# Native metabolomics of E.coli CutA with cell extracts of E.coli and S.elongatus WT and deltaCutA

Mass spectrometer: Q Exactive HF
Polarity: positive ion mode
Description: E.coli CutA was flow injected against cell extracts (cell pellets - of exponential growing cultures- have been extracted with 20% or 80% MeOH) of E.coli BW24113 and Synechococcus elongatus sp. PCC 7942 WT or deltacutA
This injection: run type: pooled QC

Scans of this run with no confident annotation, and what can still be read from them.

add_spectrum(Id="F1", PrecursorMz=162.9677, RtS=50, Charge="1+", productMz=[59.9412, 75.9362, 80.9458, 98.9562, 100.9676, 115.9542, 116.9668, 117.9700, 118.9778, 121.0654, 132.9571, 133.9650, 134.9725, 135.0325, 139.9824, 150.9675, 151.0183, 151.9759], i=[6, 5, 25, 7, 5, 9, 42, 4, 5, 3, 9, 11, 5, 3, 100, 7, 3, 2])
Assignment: Reads as inorganic or metal-containing ion.

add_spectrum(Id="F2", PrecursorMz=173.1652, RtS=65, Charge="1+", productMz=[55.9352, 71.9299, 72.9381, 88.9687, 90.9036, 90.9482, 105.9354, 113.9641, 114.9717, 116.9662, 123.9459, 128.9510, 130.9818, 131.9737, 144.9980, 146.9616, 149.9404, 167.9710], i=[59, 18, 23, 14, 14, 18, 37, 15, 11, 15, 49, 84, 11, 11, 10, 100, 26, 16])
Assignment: Tentative composition C9H21N2O+. This ion alone may not settle the call. Much of the strong signal is not assigned to this ion.

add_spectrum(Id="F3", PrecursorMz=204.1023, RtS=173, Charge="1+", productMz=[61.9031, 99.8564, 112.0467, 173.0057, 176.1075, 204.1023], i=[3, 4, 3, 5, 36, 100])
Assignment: C12H14NO2+; most likely C12H13NO2 as [M+H]+. No structure assigned.
Peak assignments: 176.1075: C11H14NO+ (CO lost); 204.1023: C12H14NO2+ (precursor)

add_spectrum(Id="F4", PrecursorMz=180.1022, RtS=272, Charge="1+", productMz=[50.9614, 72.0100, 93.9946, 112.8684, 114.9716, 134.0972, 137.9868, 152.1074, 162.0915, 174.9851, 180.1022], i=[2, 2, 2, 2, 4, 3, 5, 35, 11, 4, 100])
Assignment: C10H14NO2+; most likely C10H13NO2 as [M+H]+. No structure assigned.
Peak assignments: 134.0972: C9H12N+ (CH2O2 lost); 152.1074: C9H14NO+ (CO lost); 162.0915: C10H12NO+ (H2O lost); 180.1022: C10H14NO2+ (precursor)

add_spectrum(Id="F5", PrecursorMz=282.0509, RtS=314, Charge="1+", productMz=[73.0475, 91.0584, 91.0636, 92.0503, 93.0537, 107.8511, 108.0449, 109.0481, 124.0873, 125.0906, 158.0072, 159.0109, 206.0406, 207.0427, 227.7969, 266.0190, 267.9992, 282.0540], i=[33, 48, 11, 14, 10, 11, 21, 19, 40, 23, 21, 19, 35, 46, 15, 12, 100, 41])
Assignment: Fragments with one fitting formula: 124.0873 C6H10N3+, 108.0449 C6H6NO+.

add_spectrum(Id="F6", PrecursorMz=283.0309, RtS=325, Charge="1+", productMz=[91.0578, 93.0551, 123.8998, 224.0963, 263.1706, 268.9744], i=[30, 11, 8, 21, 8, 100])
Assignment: Reads as inorganic or metal-containing ion. This scan alone may not settle the call.

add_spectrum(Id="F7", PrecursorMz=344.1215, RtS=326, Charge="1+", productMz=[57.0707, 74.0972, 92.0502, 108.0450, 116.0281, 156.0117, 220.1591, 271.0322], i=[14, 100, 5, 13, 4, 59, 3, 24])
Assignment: Fragments with one fitting formula: 108.0450 C6H6NO+, 92.0502 C6H6N+, 74.0972 C4H12N+.

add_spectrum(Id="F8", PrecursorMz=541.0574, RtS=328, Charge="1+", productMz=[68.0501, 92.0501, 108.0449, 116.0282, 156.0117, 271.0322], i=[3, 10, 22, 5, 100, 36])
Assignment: Fragments with one fitting formula: 108.0449 C6H6NO+, 92.0501 C6H6N+.
